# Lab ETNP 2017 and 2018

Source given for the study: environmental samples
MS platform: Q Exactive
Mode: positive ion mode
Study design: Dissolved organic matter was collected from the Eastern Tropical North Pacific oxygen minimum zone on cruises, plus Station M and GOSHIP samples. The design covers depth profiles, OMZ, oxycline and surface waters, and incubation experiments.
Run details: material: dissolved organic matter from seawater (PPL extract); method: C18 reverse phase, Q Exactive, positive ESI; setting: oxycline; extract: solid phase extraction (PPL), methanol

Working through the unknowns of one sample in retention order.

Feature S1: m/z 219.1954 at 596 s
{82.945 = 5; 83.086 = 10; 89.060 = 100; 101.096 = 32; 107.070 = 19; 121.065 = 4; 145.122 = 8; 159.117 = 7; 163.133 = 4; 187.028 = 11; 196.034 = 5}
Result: Tentatively 1-[2-(2-butoxyethoxy)ethoxy]butane, CCCCOCCOCCOCCCC or a related isomer (C12H26O3, [M+H]+). Class: Organooxygen compounds.
Annotated peaks: 83.086: C6H11+ (C6H16O3 lost) | 101.096: C6H13O+ (C6H14O2 lost) | 107.070: C4H11O3+ (C8H16 lost) | 145.122: C8H17O2+ (C4H10O lost) | 163.133: C8H19O3+ (C4H8 lost)

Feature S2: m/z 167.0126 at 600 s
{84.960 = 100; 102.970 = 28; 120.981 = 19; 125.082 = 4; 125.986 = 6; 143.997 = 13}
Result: Likely inorganic or metal-containing ion.

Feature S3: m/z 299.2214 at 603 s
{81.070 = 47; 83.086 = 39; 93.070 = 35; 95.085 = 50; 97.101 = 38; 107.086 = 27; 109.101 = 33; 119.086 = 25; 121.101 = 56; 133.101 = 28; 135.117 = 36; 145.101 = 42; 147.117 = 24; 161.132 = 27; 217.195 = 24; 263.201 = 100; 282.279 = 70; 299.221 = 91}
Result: Composition C17H31O4+; not identified further.
Annotated peaks: 81.070: C6H9+ | 83.086: C6H11+ | 93.070: C7H9+ | 95.085: C7H11+ | 97.101: C7H13+ | 107.086: C8H11+ (C9H20O4 lost) | 109.101: C8H13+ (C9H18O4 lost) | 119.086: C9H11+ (C8H20O4 lost) | 121.101: C9H13+ (C8H18O4 lost) | 133.101: C10H13+ (C7H18O4 lost) | 135.117: C10H15+ (C7H16O4 lost) | 145.101: C11H13+ (C6H18O4 lost) | 147.117: C11H15+ (C6H16O4 lost) | 161.132: C12H17+ (C5H14O4 lost) | 217.195: C16H25+ (CH6O4 lost) | 263.201: C17H27O2+ (2 H2O lost) | 299.221: precursor

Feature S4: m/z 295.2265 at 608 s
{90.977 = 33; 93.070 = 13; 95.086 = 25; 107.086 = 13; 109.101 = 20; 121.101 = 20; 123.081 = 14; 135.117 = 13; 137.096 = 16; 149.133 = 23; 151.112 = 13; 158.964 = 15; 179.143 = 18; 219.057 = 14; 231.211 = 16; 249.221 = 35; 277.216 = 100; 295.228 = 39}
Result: Likely formula C18H30O3 ([M+H]+, ion C18H31O3+).
Annotated peaks: 93.070: C7H9+ | 95.086: C7H11+ | 107.086: C8H11+ (C10H20O3 lost) | 109.101: C8H13+ (C10H18O3 lost) | 121.101: C9H13+ (C9H18O3 lost) | 123.081: C8H11O+ (C10H20O2 lost) | 135.117: C10H15+ (C8H16O3 lost) | 137.096: C9H13O+ (C9H18O2 lost) | 149.133: C11H17+ (C7H14O3 lost) | 151.112: C10H15O+ (C8H16O2 lost) | 179.143: C12H19O+ (C6H12O2 lost) | 231.211: C17H27+ (CH2O2 + H2O lost) | 249.221: C17H29O+ (CH2O2 lost) | 277.216: C18H29O2+ (H2O lost) | 295.228: precursor
Chance of each structure for C18H30O3 [M+H]+: 13-(3-oxocyclopenten-1-yl)tridecanoic acid, O=C(O)CCCCCCCCCCCCC1=CC(=O)CC1 (8%) | CCCCCC1=C(CCCCCCCC(=O)O)CCC1=O (in silico) (4%) | 8-((1R,5S)-2-oxo-5-pentylcyclopent-3-en-1-yl)octanoic acid, CCCCCC1C=CC(=O)C1CCCCCCCC(=O)O (4%) | something else (84%)

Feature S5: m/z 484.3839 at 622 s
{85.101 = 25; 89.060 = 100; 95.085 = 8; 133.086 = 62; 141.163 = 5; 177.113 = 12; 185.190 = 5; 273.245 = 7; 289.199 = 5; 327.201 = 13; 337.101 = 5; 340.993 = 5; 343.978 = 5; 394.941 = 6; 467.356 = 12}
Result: Tentatively CCCCCCCCCCOCCOCCOCCOCCOCCOCCOCCO or a related isomer (C24H50O8, [M+NH4]+). Class: Organooxygen compounds.
Annotated peaks: 85.101: C6H13+ | 89.060: C4H9O2+ | 95.085: C7H11+ | 133.086: C6H13O3+ | 177.113: C8H17O4+ | 185.190: C12H25O+ | 327.201: C14H31O8+ (C10H23N lost) | 467.356: C24H51O8+ (NH3 lost)
Chance of each structure for C24H50O8 [M+NH4]+: CCCCCCCCCCOCCOCCOCCOCCOCCOCCOCCO (64%) | something else (36%)

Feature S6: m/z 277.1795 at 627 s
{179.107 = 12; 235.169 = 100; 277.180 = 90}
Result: Likely formula C17H24O3 ([M+H]+, ion C17H25O3+).
Annotated peaks: 179.107: C11H15O2+ (C6H10O lost) | 235.169: C15H23O2+ (C2H2O lost) | 277.180: precursor
Chance of each structure for C17H24O3 [M+H]+: (3,6-ditert-butyl-2-formylphenyl) acetate, CC(=O)Oc1c(C(C)(C)C)ccc(C(C)(C)C)c1C=O (9%) | (2,6-ditert-butyl-4-formylphenyl) acetate, CC(=O)Oc1c(C(C)(C)C)cc(C=O)cc1C(C)(C)C (4%) | CC(=O)OC=C1C=C(C(C)(C)C)C(=O)C(C(C)(C)C)=C1 (3%) | something else (84%)

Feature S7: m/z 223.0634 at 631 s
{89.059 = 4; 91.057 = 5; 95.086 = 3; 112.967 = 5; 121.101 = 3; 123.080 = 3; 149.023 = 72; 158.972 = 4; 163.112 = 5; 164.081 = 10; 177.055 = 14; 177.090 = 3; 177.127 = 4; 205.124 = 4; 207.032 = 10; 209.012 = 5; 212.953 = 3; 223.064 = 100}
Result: Small ions: 89.059 C4H9O2+.

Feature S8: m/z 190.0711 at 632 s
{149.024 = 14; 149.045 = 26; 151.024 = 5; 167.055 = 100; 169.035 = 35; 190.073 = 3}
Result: Likely siloxane background ion.

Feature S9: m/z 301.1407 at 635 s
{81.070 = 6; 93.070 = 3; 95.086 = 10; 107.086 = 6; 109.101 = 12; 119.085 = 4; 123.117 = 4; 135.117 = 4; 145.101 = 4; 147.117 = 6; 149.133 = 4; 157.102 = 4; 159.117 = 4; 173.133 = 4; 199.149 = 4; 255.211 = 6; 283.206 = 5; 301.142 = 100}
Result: Ion formula probably C16H22NaO4+.
Annotated peaks: 81.070: C6H9+ | 93.070: C7H9+ | 95.086: C7H11+ | 107.086: C8H11+ (C8H11NaO4 lost) | 109.101: C8H13+ (C8H9NaO4 lost) | 119.085: C9H11+ (C7H11NaO4 lost) | 123.117: C9H15+ (C7H7NaO4 lost) | 135.117: C10H15+ (C6H7NaO4 lost) | 145.101: C11H13+ (C5H9NaO4 lost) | 147.117: C11H15+ (C5H7NaO4 lost) | 149.133: C11H17+ (C5H5NaO4 lost) | 157.102: C12H13+ (C4H9NaO4 lost) | 159.117: C12H15+ (C4H7NaO4 lost) | 173.133: C13H17+ (C3H5NaO4 lost) | 199.149: C15H19+ (CH3NaO4 lost) | 301.142: precursor

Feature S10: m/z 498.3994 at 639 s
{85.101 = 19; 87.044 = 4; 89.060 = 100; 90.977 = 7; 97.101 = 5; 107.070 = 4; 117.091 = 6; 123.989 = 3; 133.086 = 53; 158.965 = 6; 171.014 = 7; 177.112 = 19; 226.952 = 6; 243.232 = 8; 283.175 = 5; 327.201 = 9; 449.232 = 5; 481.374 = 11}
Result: Tentatively CCCCCCCCCCCOCCOCCOCCOCCOCCOCCOCCO or a related isomer (C25H52O8, [M+NH4]+). Class: Organooxygen compounds.
Annotated peaks: 85.101: C6H13+ | 89.060: C4H9O2+ | 97.101: C7H13+ | 117.091: C6H13O2+ | 133.086: C6H13O3+ | 171.014: C3H7O8+ | 177.112: C8H17O4+ | 243.232: C15H31O2+ | 283.175: C12H27O7+ | 327.201: C14H31O8+ (C11H25N lost) | 481.374: C25H53O8+ (NH3 lost)
Chance of each structure for C25H52O8 [M+NH4]+: CCCCCCCCCCCOCCOCCOCCOCCOCCOCCOCCO (54%) | something else (46%)

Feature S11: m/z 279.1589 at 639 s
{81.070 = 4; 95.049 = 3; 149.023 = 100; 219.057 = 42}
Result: [M+H]+ of C16H22O4; probably Dibutyl phthalate, CCCCOC(=O)c1ccccc1C(=O)OCCCC or a near isomer.
Annotated peaks: 149.023: C8H5O3+ (C8H18O lost)
Chance of each structure for C16H22O4 [M+H]+: Dibutyl phthalate, CCCCOC(=O)c1ccccc1C(=O)OCCCC (79%) | Diisobutyl phthalate, CC(C)COC(=O)c1ccccc1C(=O)OCC(C)C (6%) | something else (15%)

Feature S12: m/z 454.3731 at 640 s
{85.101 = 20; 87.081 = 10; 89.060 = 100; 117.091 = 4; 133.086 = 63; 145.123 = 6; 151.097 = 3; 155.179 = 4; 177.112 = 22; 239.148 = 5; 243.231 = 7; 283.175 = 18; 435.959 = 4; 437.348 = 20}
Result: Tentatively CCCCCCCCCCCOCCOCCOCCOCCOCCOCCO or a related isomer (C23H48O7, [M+NH4]+). Class: Organooxygen compounds.
Annotated peaks: 85.101: C6H13+ | 87.081: C5H11O+ | 89.060: C4H9O2+ | 133.086: C6H13O3+ | 145.123: C8H17O2+ | 177.112: C8H17O4+ | 243.231: C15H31O2+ | 283.175: C12H27O7+ (C11H25N lost) | 437.348: C23H49O7+ (NH3 lost)
Chance of each structure for C23H48O7 [M+NH4]+: CCCCCCCCCCCOCCOCCOCCOCCOCCOCCO (66%) | something else (34%)

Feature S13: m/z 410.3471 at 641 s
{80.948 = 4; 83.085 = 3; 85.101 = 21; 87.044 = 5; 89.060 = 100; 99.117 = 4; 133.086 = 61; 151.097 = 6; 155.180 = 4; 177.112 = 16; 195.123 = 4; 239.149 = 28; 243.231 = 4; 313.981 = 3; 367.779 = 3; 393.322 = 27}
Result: Tentatively 2-[2-[2-[2-(2-undecoxyethoxy)ethoxy]ethoxy]ethoxy]ethanol, CCCCCCCCCCCOCCOCCOCCOCCOCCO or a related isomer (C21H44O6, [M+NH4]+). Class: Organooxygen compounds.
Annotated peaks: 85.101: C6H13+ | 87.044: C4H7O2+ | 151.097: C6H15O4+ | 239.149: C10H23O6+ (C11H25N lost) | 393.322: C21H45O6+ (NH3 lost)
Chance of each structure for C21H44O6 [M+NH4]+: 2-[2-[2-[2-(2-undecoxyethoxy)ethoxy]ethoxy]ethoxy]ethanol, CCCCCCCCCCCOCCOCCOCCOCCOCCO (66%) | CC(C)CCCCCCCCOCCOCCOCCOCCOCCO (5%) | something else (29%)

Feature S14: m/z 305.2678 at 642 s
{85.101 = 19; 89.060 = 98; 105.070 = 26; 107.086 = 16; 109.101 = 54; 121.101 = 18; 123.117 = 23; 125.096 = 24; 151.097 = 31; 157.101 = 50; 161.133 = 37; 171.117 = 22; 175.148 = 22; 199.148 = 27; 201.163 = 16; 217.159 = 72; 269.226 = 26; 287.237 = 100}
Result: Composition C17H37O4+; not identified further. Class: Organooxygen compounds.
Annotated peaks: 85.101: C6H13+ | 105.070: C8H9+ | 107.086: C8H11+ (C9H26O4 lost) | 109.101: C8H13+ (C9H24O4 lost) | 121.101: C9H13+ (C8H24O4 lost) | 123.117: C9H15+ (C8H22O4 lost) | 125.096: C8H13O+ (C9H24O3 lost) | 151.097: C6H15O4+ (C11H22 lost) | 161.133: C12H17+ (C5H20O4 lost)

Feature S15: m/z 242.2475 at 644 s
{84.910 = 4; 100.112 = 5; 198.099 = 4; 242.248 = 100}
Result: Composition C15H32NO+; not identified further.

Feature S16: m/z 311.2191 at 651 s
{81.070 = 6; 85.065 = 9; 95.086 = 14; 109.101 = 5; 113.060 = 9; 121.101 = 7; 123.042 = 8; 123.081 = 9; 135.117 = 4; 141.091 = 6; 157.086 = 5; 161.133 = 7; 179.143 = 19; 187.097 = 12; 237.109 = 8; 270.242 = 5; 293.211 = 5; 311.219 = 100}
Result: Likely formula C16H32O4 ([M+Na]+, ion C16H32NaO4+). This scan alone may not settle the call.
Annotated peaks: 81.070: C6H9+ | 85.065: C5H9O+ | 95.086: C7H11+ | 109.101: C8H13+ | 113.060: C6H9O2+ (C10H23NaO2 lost) | 121.101: C9H13+ (C7H19NaO4 lost) | 123.042: C5H8NaO2+ (C11H24O2 lost) | 123.081: C8H11O+ (C8H21NaO3 lost) | 135.117: C10H15+ (C6H17NaO4 lost) | 141.091: C8H13O2+ (C8H19NaO2 lost) | 157.086: C8H13O3+ (C8H19NaO lost) | 161.133: C12H17+ (C4H15NaO4 lost) | 311.219: precursor

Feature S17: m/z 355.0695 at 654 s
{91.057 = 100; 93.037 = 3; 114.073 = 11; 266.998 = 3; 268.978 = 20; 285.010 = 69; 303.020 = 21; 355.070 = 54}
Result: Likely siloxane background ion.

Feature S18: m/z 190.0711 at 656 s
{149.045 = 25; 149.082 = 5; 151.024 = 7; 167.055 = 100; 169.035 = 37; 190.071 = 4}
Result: Likely siloxane background ion.

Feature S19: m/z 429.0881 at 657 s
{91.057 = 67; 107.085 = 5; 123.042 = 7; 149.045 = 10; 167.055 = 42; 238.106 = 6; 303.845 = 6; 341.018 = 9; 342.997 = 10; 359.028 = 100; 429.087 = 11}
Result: Likely siloxane background ion.

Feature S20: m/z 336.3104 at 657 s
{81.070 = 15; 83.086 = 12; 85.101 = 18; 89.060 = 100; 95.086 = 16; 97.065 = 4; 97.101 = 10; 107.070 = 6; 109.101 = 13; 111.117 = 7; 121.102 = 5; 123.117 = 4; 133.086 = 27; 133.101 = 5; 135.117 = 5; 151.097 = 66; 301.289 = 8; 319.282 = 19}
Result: Tentatively Triethylene Glycol Monododecyl Ether, CCCCCCCCCCCCOCCOCCOCCO or a related isomer (C18H38O4, [M+NH4]+). Class: Organooxygen compounds.
Annotated peaks: 81.070: C6H9+ | 83.086: C6H11+ | 85.101: C6H13+ | 95.086: C7H11+ | 97.065: C6H9O+ | 97.101: C7H13+ | 107.070: C4H11O3+ | 109.101: C8H13+ | 111.117: C8H15+ | 121.102: C9H13+ | 133.101: C10H13+ | 135.117: C10H15+ | 151.097: C6H15O4+ (C12H27N lost)
Chance of each structure for C18H38O4 [M+NH4]+: Triethylene Glycol Monododecyl Ether, CCCCCCCCCCCCOCCOCCOCCO (69%) | 2-[2-[2-(10-methylundecoxy)ethoxy]ethoxy]ethanol, CC(C)CCCCCCCCCOCCOCCOCCO (6%) | 2-[2-[2-(3-methylundecoxy)ethoxy]ethoxy]ethanol, CCCCCCCCC(C)CCOCCOCCOCCO (5%) | 2-[2-[2-(9-methylundecoxy)ethoxy]ethoxy]ethanol, CCC(C)CCCCCCCCOCCOCCOCCO (4%) | 2-[2-[2-(5-methylundecoxy)ethoxy]ethoxy]ethanol, CCCCCCC(C)CCCCOCCOCCOCCO (3%) | something else (13%)

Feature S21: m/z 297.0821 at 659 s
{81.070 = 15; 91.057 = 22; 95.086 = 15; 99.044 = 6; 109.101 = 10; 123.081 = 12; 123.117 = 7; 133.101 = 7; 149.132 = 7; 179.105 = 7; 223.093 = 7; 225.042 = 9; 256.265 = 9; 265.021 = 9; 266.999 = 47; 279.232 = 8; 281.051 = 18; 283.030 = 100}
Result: Reads as iron adduct ion (FeC10H25O4S+).

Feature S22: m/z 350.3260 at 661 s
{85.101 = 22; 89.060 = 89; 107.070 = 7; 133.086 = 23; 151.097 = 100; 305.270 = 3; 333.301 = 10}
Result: Tentatively 2-[2-(2-tridecoxyethoxy)ethoxy]ethanol, CCCCCCCCCCCCCOCCOCCOCCO or a related isomer (C19H40O4, [M+NH4]+). Class: Organooxygen compounds.
Annotated peaks: 85.101: C6H13+ | 107.070: C4H11O3+ | 151.097: C6H15O4+ (C13H29N lost) | 333.301: C19H41O4+ (NH3 lost)
Chance of each structure for C19H40O4 [M+NH4]+: 2-[2-(2-tridecoxyethoxy)ethoxy]ethanol, CCCCCCCCCCCCCOCCOCCOCCO (56%) | something else (44%)

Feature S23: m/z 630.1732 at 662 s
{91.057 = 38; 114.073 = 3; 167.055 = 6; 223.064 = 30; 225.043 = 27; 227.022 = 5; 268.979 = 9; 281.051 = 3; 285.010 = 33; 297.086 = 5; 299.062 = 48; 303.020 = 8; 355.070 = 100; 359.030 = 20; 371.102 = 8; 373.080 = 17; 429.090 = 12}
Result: Likely siloxane background ion.

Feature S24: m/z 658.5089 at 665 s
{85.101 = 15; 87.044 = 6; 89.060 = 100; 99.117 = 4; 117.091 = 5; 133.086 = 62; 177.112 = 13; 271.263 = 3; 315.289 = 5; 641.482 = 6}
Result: Tentatively C13-Alcohol-10-ethoxylate, CCCCCCCCCCCCCOCCOCCOCCOCCOCCOCCOCCOCCOCCOCCO or a related isomer (C33H68O11, [M+NH4]+). Class: Organooxygen compounds.
Annotated peaks: 85.101: C6H13+ | 87.044: C4H7O2+ | 89.060: C4H9O2+ | 117.091: C6H13O2+ | 133.086: C6H13O3+ | 177.112: C8H17O4+ | 315.289: C19H39O3+ | 641.482: C33H69O11+ (NH3 lost)
Chance of each structure for C33H68O11 [M+NH4]+: C13-Alcohol-10-ethoxylate, CCCCCCCCCCCCCOCCOCCOCCOCCOCCOCCOCCOCCOCCOCCO (41%) | CC(C)CCCCCCCCCCOCCOCCOCCOCCOCCOCCOCCOCCOCCOCCO (5%) | something else (54%)

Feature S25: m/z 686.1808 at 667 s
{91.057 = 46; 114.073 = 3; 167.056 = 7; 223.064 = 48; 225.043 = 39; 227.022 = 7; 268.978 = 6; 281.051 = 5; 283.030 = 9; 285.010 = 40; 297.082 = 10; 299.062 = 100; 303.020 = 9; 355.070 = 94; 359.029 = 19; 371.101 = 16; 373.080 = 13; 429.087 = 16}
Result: Likely siloxane background ion.
